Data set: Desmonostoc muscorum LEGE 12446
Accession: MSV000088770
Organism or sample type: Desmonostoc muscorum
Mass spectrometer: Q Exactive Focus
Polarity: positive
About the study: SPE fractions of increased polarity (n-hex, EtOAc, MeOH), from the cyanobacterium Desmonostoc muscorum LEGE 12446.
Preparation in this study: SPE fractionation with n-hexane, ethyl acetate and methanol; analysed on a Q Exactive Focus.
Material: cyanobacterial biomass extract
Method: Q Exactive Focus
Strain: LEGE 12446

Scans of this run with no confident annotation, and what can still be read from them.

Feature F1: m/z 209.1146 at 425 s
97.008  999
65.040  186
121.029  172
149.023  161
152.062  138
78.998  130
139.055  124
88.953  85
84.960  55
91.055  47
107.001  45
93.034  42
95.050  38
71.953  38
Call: Tentative composition C10H18NaO3+. This spectrum alone may not be enough to confirm it. Much of the strong signal is not assigned to this ion.

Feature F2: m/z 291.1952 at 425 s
109.102  999 C8H13+ loss of C10H14O3
67.055  578 C5H7+
69.071  291 C5H9+
95.086  196 C7H11+ loss of C11H16O3
71.050  189 C4H7O+
81.071  172 C6H9+
85.066  97 C5H9O+
55.935  93
105.070  84 C8H9+ loss of C10H18O3
110.105  76
128.984  75
119.086  75 C9H11+ loss of C9H16O3
90.948  73
88.953  73
Call: C18H27O3+; most likely C18H26O3 as [M+H]+. No structure assigned. Estimated probability 0.82.

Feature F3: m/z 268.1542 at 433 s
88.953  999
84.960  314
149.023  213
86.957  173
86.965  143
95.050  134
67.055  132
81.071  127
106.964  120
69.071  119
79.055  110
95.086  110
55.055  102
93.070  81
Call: Tentative composition C14H22NO4+. Much of the strong signal is not assigned to this ion.

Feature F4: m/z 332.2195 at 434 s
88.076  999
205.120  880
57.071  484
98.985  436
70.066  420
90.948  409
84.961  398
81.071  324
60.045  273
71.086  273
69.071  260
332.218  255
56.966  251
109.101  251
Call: Low-mass fragments fit 88.076 C4H10NO+, 81.071 C6H9+, 71.086 C5H11+, 70.066 C4H8N+, 69.071 C5H9+.

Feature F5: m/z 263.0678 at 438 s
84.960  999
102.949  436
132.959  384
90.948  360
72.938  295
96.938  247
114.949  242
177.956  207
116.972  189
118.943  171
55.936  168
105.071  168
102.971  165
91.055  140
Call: Low-mass fragments fit 105.071 C8H9+, 91.055 C7H7+.

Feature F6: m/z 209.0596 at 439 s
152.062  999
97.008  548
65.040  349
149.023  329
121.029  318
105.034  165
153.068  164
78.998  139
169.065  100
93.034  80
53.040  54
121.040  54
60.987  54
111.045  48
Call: Ion formula C14H9O2+; adduct and structure open.

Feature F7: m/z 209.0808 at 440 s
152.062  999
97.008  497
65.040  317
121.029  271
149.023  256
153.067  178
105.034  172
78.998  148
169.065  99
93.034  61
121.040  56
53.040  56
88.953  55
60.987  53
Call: C11H13O4+; most likely C11H12O4 as [M+H]+. No structure assigned. Much of the strong signal is not assigned to this ion.

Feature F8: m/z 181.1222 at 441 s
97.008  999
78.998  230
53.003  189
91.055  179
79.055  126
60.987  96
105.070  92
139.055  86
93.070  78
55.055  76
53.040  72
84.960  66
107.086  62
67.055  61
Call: C11H17O2+; most likely C11H16O2 as [M+H]+. No structure assigned. Much of the strong signal is not assigned to this ion.
